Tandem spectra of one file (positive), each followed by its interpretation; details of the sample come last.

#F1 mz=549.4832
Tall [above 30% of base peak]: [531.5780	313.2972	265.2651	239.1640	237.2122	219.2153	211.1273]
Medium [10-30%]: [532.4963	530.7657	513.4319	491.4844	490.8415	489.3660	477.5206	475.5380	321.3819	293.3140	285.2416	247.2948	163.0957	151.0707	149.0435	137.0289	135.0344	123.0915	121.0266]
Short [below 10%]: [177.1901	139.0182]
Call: Composition C35H65O4+; not identified further. A better scan would help confirm this. Retention 4312 s.

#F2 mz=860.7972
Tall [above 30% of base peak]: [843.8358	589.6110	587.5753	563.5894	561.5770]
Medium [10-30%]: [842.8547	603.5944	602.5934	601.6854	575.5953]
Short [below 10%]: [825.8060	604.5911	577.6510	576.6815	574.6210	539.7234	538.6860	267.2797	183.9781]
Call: Ion formula probably C55H106NO5+. A better scan would help confirm this. Retention 4313 s.

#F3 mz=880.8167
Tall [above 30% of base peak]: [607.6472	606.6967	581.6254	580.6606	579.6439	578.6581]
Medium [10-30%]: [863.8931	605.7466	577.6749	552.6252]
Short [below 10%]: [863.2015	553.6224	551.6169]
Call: Ion formula probably C55H108NO6+. What was isolated is the M+2 isotope of that ion. Retention 4315 s.

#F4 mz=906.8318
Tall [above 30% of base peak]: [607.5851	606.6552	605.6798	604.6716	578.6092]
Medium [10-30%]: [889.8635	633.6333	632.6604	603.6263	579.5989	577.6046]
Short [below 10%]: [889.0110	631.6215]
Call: Ion formula probably C57H110NO6+. What was isolated is the M+2 isotope of that ion. Retention 4315 s.

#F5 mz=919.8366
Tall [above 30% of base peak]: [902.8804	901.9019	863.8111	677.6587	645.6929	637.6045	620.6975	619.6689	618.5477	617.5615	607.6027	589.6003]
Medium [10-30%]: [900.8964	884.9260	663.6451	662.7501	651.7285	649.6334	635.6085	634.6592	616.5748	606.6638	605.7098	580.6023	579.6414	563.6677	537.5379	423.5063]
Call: Ion formula probably C57H111N2O6+. This ion alone may not settle the call. Retention 4316 s.

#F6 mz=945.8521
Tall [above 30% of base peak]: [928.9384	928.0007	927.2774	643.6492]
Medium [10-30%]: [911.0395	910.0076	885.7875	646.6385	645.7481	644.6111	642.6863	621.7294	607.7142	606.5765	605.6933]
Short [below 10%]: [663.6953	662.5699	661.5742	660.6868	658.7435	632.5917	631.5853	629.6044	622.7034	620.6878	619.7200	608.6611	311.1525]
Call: Ion formula probably C59H113N2O6+. This ion alone may not settle the call. Retention 4317 s.

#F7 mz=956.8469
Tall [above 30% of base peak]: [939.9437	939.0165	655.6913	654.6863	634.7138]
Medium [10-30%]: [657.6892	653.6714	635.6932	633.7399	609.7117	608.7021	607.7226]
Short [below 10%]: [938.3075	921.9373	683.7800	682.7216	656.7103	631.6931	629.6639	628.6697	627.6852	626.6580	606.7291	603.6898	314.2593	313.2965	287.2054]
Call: Ion formula probably C61H112NO6+. What was isolated is the M+2 isotope of that ion. Retention 4318 s.

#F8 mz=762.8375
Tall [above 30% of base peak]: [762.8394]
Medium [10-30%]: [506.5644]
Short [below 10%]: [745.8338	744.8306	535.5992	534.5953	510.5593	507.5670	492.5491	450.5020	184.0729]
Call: Losses from the precursor: H2O to 744.8306. Tentatively hexadecyl-hydroxy-dioctadecylazanium, CCCCCCCCCCCCCCCCCC[N+](O)(CCCCCCCCCCCCCCCC)CCCCCCCCCCCCCCCCCC or a related isomer (C52H108NO, [M]+). Estimated probability 0.69. Retention 4325 s.
Possible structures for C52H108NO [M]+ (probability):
hexadecyl-hydroxy-dioctadecylazanium, CCCCCCCCCCCCCCCCCC[N+](O)(CCCCCCCCCCCCCCCC)CCCCCCCCCCCCCCCCCC: 69%
other: 31%

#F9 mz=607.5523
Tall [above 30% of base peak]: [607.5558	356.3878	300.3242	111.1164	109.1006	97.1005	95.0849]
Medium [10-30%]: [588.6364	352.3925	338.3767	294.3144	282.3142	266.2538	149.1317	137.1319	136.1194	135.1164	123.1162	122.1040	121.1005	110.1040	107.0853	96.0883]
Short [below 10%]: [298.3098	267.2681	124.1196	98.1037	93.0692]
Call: Low-mass fragments fit 123.1162 C9H15+, 111.1164 C8H15+, 109.1006 C8H13+, 97.1005 C7H13+, 95.0849 C7H11+. Tentative formulas, best first: C41H71N2O+ (score 0.23, explains 81%). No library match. Retention 4326 s.

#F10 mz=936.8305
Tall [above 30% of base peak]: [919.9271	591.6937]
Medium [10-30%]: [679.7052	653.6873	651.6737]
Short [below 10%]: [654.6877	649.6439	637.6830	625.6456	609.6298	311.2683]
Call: Ion formula probably C61H110NO5+. A better scan would help confirm this. Retention 4329 s.

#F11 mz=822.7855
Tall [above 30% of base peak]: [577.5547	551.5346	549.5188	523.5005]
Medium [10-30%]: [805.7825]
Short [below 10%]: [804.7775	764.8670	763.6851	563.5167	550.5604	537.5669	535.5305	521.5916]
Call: Ion formula probably C52H104NO5+. A better scan would help confirm this. Retention 4331 s.

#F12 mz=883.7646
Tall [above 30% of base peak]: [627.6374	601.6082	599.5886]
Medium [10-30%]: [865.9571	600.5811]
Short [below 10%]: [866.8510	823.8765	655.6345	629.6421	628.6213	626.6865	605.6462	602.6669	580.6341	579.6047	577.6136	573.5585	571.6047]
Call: Ion formula probably C55H104NaO6+. A better scan would help confirm this. Retention 4332 s.

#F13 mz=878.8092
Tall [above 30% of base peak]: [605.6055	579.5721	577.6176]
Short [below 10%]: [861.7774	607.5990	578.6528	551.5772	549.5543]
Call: Ion formula probably C55H108NO6+. A better scan would help confirm this. Retention 4334 s.

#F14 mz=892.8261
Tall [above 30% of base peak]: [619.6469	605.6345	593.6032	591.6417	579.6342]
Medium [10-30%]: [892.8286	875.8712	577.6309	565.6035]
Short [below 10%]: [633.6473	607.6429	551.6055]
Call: Ion formula probably C56H110NO6+. A better scan would help confirm this. Retention 4334 s.

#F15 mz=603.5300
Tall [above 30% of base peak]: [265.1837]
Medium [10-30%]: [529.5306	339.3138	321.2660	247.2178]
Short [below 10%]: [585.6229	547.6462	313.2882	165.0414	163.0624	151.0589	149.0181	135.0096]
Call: Losses from the precursor: C2H2O3 to 529.5306. Composition C39H71O4+; not identified further. A better scan would help confirm this. Retention 4335 s.

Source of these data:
Organism: Homo sapiens
Acquired on: LTQ Orbitrap Velos
This injection: treatment: MERS-CoV delta4b mutant infection; time: 24 hours; material: Calu-3 2B4 cells; method: lipidomics, positive mode
Study: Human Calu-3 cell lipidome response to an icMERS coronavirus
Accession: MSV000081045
